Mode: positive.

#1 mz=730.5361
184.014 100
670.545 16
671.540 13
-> Ion formula probably C40H77NO8P+. Class: Glycerophospholipids. RT = 51.4 min

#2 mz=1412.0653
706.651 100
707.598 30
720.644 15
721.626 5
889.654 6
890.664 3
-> Ion formula probably C76H153N2O16P2+. This ion alone may not settle the call. Much of the strong signal is not assigned to this ion. RT = 51.4 min

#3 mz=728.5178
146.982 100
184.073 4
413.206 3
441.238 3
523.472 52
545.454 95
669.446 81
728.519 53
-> Ion C38H76NNaO8P+, likely [M+Na]+ of C38H76NO8P; structure open. Class: Glycerophospholipids. RT = 51.5 min.
Assigned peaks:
728.519 precursor
669.446 C35H67NaO8P+ (C3H9N lost)
523.472 C33H63O4+
146.982 C2H5NaO4P+

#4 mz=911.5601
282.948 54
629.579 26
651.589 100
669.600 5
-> Ion C47H85NaO13P+, likely [M+Na]+ of C47H85O13P; structure open. This scan alone may not settle the call. RT = 51.5 min.
Assigned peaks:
669.600 C41H81O6+
282.948 C6H4O11P+

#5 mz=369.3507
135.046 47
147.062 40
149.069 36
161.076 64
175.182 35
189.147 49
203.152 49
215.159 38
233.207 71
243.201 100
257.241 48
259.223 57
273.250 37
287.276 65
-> Ion formula probably C27H45+. This scan alone may not settle the call. RT = 51.7 min

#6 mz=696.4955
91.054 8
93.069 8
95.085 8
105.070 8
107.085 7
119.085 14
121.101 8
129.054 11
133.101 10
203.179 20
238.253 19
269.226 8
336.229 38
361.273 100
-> Ion C39H71NO7P+, likely [M+H]+ of C39H70NO7P; structure open. Class: Glycerophospholipids. RT = 51.8 min.
Assigned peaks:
361.273 C23H37O3+
336.229 C16H35NO4P+
269.226 C20H29+
238.253 C16H32N+
203.179 C15H23+
133.101 C10H13+
129.054 C6H9O3+
121.101 C9H13+
119.085 C9H11+
107.085 C8H11+
105.070 C8H9+
95.085 C7H11+
93.069 C7H9+
91.054 C7H7+

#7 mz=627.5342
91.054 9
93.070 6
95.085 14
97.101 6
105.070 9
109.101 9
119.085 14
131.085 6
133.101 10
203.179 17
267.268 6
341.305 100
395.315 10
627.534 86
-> Ion formula probably C41H71O4+. RT = 51.9 min.
Assigned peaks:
627.534 precursor
395.315 C24H43O4+
341.305 C21H41O3+
267.268 C18H35O+
203.179 C15H23+
133.101 C10H13+
131.085 C10H11+
119.085 C9H11+
109.101 C8H13+
105.070 C8H9+
97.101 C7H13+
95.085 C7H11+
93.070 C7H9+
91.054 C7H7+

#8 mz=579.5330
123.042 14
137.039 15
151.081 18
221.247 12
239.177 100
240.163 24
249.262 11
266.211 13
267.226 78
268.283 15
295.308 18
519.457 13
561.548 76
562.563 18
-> Ion formula C37H71O4+; adduct and structure open. This scan alone may not settle the call. RT = 52.0 min

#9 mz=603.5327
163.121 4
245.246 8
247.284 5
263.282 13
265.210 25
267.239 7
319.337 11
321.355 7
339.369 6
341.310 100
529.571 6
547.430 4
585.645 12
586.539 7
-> Ion formula probably C39H71O4+. RT = 52.0 min

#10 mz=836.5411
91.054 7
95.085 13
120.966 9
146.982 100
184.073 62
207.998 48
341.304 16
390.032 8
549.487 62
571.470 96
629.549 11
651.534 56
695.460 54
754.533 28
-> Ion formula probably C46H79NO10P+. RT = 52.3 min.
Assigned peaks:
629.549 C41H73O4+
571.470 C37H63O4+
549.487 C35H65O4+
341.304 C21H41O3+
184.073 C5H15NO4P+
95.085 C7H11+
91.054 C7H7+

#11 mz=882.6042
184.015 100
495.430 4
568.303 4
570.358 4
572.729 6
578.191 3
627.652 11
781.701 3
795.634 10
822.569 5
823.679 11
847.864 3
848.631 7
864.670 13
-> Ion formula probably C45H89NO13P+. This ion alone may not settle the call. RT = 52.4 min.
Assigned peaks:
184.015 C7H7NO3P+

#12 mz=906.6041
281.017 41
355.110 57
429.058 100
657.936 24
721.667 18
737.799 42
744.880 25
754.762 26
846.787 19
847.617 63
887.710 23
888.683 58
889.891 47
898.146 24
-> Ion formula probably C47H89NO13P+. RT = 52.4 min

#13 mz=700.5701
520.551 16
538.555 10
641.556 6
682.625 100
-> Ion formula probably C40H78NO8+. Much of the strong signal is not assigned to this ion. RT = 52.4 min

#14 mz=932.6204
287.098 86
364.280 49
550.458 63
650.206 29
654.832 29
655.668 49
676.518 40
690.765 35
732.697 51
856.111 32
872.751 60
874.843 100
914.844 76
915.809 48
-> Ion formula probably C49H91NO13P+. This scan alone may not settle the call. RT = 52.4 min

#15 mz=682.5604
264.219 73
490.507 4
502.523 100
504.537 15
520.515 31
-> Likely inorganic or metal-containing ion. RT = 52.5 min

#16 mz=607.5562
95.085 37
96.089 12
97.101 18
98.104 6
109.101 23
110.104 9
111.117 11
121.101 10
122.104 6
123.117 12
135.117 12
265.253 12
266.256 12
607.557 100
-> Ion formula probably C39H73O4+. What was isolated is the M+2 isotope of that ion. RT = 52.5 min

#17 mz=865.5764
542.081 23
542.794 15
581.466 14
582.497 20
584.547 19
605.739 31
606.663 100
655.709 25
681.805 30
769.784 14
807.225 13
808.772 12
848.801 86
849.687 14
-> Ion formula probably C45H86O13P+. This ion alone may not settle the call. Much of the strong signal is not assigned to this ion. RT = 52.6 min

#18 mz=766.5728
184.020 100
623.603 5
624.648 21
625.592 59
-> Ion formula probably C44H81NO7P+. Much of the strong signal is not assigned to this ion. RT = 53.1 min

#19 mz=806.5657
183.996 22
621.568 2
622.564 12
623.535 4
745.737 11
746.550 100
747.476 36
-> Ion formula probably C46H81NO8P+. This scan alone may not settle the call. RT = 53.1 min.
Assigned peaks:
746.550 C44H77NO6P+ (C2H4O2 lost)

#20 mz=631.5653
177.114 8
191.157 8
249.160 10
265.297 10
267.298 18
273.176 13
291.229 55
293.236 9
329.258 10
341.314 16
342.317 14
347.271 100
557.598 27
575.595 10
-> Ion formula probably C41H75O4+. This scan alone may not settle the call. RT = 53.2 min

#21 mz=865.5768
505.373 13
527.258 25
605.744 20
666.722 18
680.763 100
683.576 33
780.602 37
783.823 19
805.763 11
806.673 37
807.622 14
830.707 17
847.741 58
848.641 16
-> Ion formula probably C45H86O13P+. This ion alone may not settle the call. Much of the strong signal is not assigned to this ion. RT = 53.2 min

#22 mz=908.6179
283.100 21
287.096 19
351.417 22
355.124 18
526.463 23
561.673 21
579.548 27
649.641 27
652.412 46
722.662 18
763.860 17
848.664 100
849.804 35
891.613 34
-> Ion formula probably C47H91NO13P+. This ion alone may not settle the call. RT = 53.3 min

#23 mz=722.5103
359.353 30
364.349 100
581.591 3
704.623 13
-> Ion formula C41H73NO7P+; adduct and structure open. This scan alone may not settle the call. Much of the strong signal is not assigned to this ion. RT = 53.3 min

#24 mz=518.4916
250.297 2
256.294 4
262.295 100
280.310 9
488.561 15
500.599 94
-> Ion formula C34H64NO2+; adduct and structure open. This scan alone may not settle the call. Much of the strong signal is not assigned to this ion. RT = 53.3 min

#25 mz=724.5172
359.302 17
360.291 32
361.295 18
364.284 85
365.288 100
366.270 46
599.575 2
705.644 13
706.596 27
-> Ion formula probably C41H73NO7P+. What was isolated is the M+2 isotope of that ion. RT = 53.4 min

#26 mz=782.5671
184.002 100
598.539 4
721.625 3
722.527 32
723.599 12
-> Likely the lipid PC 36:4 (C44H80NO8P, [M+H]+). RT = 53.5 min.
Assigned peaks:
722.527 C42H75O7P+•
598.539 C36H72NO5+

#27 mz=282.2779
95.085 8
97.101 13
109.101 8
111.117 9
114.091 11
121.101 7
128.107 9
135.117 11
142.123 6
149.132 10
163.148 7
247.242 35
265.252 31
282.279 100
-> Tentatively the lipid FA 18:1 amide (C18H35NO, [M+H]+). RT = 53.5 min.
Assigned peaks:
282.279 precursor
265.252 C18H33O+ (NH3 lost)
247.242 C18H31+ (H2O + NH3 lost)
149.132 C11H17+
142.123 C8H16NO+
135.117 C10H15+
128.107 C7H14NO+
121.101 C9H13+
114.091 C6H12NO+
111.117 C8H15+
109.101 C8H13+
97.101 C7H13+
95.085 C7H11+

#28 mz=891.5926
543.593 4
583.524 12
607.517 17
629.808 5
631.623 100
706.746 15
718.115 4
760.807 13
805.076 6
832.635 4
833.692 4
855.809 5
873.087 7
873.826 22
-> Ion formula probably C47H88O13P+. This ion alone may not settle the call. RT = 53.5 min

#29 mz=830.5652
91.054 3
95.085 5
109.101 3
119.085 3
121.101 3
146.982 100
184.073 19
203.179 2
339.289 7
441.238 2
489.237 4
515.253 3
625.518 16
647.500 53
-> Ion C46H82NNaO8P+, likely [M+Na]+ of C46H82NO8P; structure open. RT = 53.6 min.
Assigned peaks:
489.237 C25H39NaO6P+
339.289 C21H39O3+
146.982 C2H5NaO4P+
95.085 C7H11+

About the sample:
Sample origin: Homo sapiens
Acquired on: LTQ Orbitrap Velos
Sample metadata: method: lipidomics, positive mode; material: Calu-3 2B4 cells; treatment: MERS-CoV delta16 mutant infection; time: 3 hours
Dataset: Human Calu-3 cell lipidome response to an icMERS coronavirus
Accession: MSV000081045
